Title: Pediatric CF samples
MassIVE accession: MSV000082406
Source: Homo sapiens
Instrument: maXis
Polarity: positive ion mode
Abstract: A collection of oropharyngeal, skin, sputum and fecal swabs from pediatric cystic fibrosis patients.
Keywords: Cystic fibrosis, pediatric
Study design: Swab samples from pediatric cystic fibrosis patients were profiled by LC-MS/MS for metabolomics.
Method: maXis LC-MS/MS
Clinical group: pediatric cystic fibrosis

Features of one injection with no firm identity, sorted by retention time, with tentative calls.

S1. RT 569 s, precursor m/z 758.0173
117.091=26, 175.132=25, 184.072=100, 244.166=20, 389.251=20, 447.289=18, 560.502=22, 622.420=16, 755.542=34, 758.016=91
Low-mass fragments fit 117.091 C6H13O2+.

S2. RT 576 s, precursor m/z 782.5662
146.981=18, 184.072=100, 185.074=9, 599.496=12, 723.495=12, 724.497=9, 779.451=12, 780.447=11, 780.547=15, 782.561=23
Likely the lipid PC 36:4 (C44H80NO8P, [M+H]+). Confidence 0.74.
Annotated peaks: 184.072 = C5H15NO4P+ | 723.495 = C41H72O8P+ (C3H9N lost) | 782.561 = precursor

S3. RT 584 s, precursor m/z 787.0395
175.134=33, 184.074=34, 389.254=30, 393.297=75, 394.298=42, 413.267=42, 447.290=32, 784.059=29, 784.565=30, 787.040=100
Unassigned.

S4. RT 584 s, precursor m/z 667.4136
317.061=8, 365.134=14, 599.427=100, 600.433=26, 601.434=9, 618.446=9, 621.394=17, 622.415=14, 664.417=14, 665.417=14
Best ion formula, uncertain: C38H60NaO8+. This scan alone may not settle the call. Confidence 0.80.
Annotated peaks: 317.061 = C14H14NaO7+ | 365.134 = C20H22NaO5+

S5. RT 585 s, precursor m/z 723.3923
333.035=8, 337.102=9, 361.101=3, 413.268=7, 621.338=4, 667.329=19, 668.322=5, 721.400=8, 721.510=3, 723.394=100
Mass differences fit C4H8 to 667.329.

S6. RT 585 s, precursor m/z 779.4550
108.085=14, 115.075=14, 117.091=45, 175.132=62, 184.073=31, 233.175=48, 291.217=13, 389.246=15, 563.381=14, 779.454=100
Low-mass fragments fit 117.091 C6H13O2+.

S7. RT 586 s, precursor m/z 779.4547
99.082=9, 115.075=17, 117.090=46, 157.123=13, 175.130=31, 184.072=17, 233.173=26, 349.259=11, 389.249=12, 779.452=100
Low-mass fragments fit 157.123 C9H17O2+, 115.075 C6H11O2+.

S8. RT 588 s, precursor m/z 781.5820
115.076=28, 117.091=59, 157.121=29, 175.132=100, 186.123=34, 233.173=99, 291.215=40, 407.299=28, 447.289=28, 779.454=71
Low-mass fragments fit 117.091 C6H13O2+, 115.076 C6H11O2+.

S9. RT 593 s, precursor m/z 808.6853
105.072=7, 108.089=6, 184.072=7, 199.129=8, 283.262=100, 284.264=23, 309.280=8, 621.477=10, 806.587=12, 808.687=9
[M+NH4]+ of C45H90O10; a weak lead is CCCCCCCCCCCCCCCC(=O)OCCOCCOCCOCCOCCOCCOCCOCCOCCCCCCCCCCCCC or something close to it. This scan alone may not settle the call. Confidence 0.69.
Annotated peaks: 283.262 = C18H35O2+ | 808.687 = precursor
Possible structures for C45H90O10 [M+NH4]+ (probability): CCCCCCCCCCCCCCCC(=O)OCCOCCOCCOCCOCCOCCOCCOCCOCCCCCCCCCCCCC, p=0.69 | other, p=0.31

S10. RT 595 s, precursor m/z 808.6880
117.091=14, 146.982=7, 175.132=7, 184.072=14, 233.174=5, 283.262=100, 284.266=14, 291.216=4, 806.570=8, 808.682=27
[M+NH4]+ of C45H90O10; a weak lead is CCCCCCCCCCCCCCCC(=O)OCCOCCOCCOCCOCCOCCOCCOCCOCCCCCCCCCCCCC or something close to it. This scan alone may not settle the call. Confidence 0.56.
Annotated peaks: 117.091 = C6H13O2+ | 175.132 = C9H19O3+ | 184.072 = C9H12O4+• | 233.174 = C12H25O4+ | 283.262 = C18H35O2+ | 291.216 = C15H31O5+ | 808.682 = precursor
Possible structures for C45H90O10 [M+NH4]+ (probability): CCCCCCCCCCCCCCCC(=O)OCCOCCOCCOCCOCCOCCOCCOCCOCCCCCCCCCCCCC, p=0.56 | other, p=0.44

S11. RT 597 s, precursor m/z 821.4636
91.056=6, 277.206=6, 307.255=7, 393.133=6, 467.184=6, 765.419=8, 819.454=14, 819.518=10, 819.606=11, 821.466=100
Best ion formula, uncertain: C42H70NaO14+. This scan alone may not settle the call.

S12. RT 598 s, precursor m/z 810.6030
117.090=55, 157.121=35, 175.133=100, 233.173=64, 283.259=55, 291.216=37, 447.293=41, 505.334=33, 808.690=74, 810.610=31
Tentatively the lipid PC 38:4 (C46H84NO8P, [M+H]+). This scan alone may not settle the call. Confidence 0.69.
Annotated peaks: 117.090 = C6H13O2+ | 157.121 = C9H17O2+ | 175.133 = C9H19O3+ | 233.173 = C12H25O4+ | 291.216 = C15H31O5+

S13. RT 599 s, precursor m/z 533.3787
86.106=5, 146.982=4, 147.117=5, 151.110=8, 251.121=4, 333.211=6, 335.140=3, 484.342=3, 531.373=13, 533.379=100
Best ion formula, uncertain: C30H54NaO6+. This ion alone may not settle the call.

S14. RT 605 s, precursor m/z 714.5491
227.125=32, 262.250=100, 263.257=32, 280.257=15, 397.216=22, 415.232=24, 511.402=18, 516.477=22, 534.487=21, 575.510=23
Composition C40H76NO9+; not identified further. This scan alone may not settle the call. Some main peaks are unassigned, so the spectrum may be mixed.

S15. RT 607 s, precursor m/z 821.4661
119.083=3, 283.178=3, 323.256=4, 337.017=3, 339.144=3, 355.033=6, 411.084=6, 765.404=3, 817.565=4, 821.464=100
Best ion formula, uncertain: C42H70NaO14+. This scan alone may not settle the call.

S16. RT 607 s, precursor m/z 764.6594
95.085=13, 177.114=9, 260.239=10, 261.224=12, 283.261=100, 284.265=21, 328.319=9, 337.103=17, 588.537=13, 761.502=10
Best ion formula, uncertain: C43H90NO9+. This scan alone may not settle the call.

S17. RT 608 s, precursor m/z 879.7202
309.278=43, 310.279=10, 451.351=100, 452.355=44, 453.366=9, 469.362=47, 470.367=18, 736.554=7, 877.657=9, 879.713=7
Best ion formula, uncertain: C58H96NaO4+. This scan alone may not settle the call.

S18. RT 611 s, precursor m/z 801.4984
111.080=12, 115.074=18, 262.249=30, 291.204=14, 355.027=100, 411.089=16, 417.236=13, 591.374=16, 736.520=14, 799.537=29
Best ion formula, uncertain: C42H73O14+. This scan alone may not settle the call. Confidence 0.83.
Annotated peaks: 111.080 = C7H11O+ | 115.074 = C6H11O2+ | 355.027 = C14H11O11+ | 411.089 = C18H19O11+ | 591.374 = C30H55O11+

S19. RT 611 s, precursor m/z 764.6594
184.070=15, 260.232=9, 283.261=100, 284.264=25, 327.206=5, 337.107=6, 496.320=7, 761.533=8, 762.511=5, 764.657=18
Best ion formula, uncertain: C43H90NO9+. This scan alone may not settle the call.

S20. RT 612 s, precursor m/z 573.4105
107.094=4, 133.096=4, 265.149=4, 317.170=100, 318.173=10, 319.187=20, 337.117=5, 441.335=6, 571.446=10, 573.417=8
Best ion formula, uncertain: C33H58NaO6+. Confidence 0.57.
Annotated peaks: 317.170 = C17H26NaO4+ | 319.187 = C17H28NaO4+ | 573.417 = precursor

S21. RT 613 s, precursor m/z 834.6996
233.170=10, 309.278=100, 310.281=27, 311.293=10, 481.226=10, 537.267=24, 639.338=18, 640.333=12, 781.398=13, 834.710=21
Unknown.

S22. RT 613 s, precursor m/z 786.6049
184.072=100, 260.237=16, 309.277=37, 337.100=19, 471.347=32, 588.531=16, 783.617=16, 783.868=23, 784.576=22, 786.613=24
Best ion formula, uncertain: C43H85N3O7P+. This scan alone may not settle the call. Confidence 0.71.
Annotated peaks: 260.237 = C18H30N+ | 309.277 = C20H37O2+ | 786.613 = precursor

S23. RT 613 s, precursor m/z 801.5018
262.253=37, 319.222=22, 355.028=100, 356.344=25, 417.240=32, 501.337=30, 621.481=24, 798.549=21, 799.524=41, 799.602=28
Best ion formula, uncertain: C42H73O14+. This scan alone may not settle the call.

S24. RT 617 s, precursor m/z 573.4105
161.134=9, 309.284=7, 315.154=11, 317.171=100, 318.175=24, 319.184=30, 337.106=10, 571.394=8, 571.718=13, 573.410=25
Best ion formula, uncertain: C33H58NaO6+. Confidence 0.57.
Annotated peaks: 317.171 = C17H26NaO4+ | 573.410 = precursor

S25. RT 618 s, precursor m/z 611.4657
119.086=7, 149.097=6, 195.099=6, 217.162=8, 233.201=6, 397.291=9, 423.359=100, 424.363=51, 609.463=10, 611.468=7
Best ion formula, uncertain: C39H63O5+. This scan alone may not settle the call. Confidence 0.82.
Annotated peaks: 119.086 = C9H11+ | 423.359 = C30H47O+

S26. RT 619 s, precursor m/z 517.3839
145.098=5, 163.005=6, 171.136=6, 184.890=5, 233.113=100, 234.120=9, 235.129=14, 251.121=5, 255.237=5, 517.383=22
Best ion formula, uncertain: C30H54NaO5+. This ion alone may not settle the call. Confidence 0.68.
Annotated peaks: 233.113 = C12H18NaO3+ | 235.129 = C12H20NaO3+ | 517.383 = precursor

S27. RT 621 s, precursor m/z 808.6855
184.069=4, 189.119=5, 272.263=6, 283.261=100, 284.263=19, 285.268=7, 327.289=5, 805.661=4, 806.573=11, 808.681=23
[M+NH4]+ of C45H90O10; a weak lead is CCCCCCCCCCCCCCCC(=O)OCCOCCOCCOCCOCCOCCOCCOCCOCCCCCCCCCCCCC or something close to it. This scan alone may not settle the call. Confidence 0.70.
Annotated peaks: 283.261 = C18H35O2+ | 327.289 = C20H39O3+ | 808.681 = precursor
Possible structures for C45H90O10 [M+NH4]+ (probability): CCCCCCCCCCCCCCCC(=O)OCCOCCOCCOCCOCCOCCOCCOCCOCCCCCCCCCCCCC, p=0.70 | other, p=0.30

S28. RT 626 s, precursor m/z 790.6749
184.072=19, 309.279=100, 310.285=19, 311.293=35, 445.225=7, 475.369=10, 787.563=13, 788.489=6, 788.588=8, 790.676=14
Best ion formula, uncertain: C45H92NO9+. This scan alone may not settle the call. Confidence 0.71.
Annotated peaks: 184.072 = C9H12O4+• | 309.279 = C20H37O2+ | 311.293 = C20H39O2+ | 790.676 = precursor

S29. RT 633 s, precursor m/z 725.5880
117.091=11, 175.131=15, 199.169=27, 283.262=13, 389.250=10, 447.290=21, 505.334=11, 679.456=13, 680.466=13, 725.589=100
Low-mass fragments fit 117.091 C6H13O2+.

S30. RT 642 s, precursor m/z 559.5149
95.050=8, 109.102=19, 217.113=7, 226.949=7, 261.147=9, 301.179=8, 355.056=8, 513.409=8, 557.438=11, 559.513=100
Composition C34H68N2NaO2+; not identified further. This ion alone may not settle the call.
